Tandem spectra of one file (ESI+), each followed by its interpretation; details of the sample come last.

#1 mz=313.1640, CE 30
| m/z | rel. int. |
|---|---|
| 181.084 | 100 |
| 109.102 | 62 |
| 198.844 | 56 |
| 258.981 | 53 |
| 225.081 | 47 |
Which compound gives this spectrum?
Tentative composition C16H25O6+. Another ion of the same compound would help confirm this. Much of the strong signal is not assigned to this ion. The spectrum may be mixed. Eluted at 29.5 min.

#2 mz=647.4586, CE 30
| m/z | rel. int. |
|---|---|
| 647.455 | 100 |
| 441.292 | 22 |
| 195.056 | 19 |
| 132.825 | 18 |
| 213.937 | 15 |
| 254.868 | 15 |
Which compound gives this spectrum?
[M+H]+ of C42H63O3P; best candidate, uncertain: Irgafos 168, CC(C)(C)c1ccc(OP(Oc2ccc(C(C)(C)C)cc2C(C)(C)C)Oc2ccc(C(C)(C)C)cc2C(C)(C)C)c(C(C)(C)C)c1. Eluted at 25.0 min.

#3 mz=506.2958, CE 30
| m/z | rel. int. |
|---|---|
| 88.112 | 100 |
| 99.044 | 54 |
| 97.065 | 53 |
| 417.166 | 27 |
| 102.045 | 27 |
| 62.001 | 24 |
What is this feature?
Formula candidates: C24H44NO10+ (62% of fragment height). Assuming C24H44NO10+: fragment formulas: 99.044 C5H7O2+, 97.065 C6H9O+. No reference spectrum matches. The spectrum may be mixed. Eluted at 28.5 min.

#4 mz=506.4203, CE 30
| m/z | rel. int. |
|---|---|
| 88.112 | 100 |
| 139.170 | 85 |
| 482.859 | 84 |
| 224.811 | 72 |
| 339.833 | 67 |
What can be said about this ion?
Tentative composition C31H56NO4+. Much of the strong signal is not assigned to this ion. Eluted at 25.9 min.

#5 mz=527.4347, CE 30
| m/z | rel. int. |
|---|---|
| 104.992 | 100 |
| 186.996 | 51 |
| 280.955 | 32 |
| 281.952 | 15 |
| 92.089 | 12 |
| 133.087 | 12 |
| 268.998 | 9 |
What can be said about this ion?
Composition C27H60NO8+; not identified further. The selected precursor is its M+1 isotope peak. The spectrum may be mixed. Eluted at 26.4 min.

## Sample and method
Sample origin: Caenorhabditis elegans
MS platform: Thermo Orbitrap ID-X Tribrid
Run details: time: day 1 adult; method: positive mode lipidomics, C18; genotype: osm-8(dr170) ptr-23(dr180) double mutant; medium: NGM plates with OP50, 51 mM NaCl; material: whole worms (day 1 adults); chromatography: Reversed phase; Thermo Accucore Vanquish C18+ UHPLC (100 x 2.1mm, 1.5um)
Title: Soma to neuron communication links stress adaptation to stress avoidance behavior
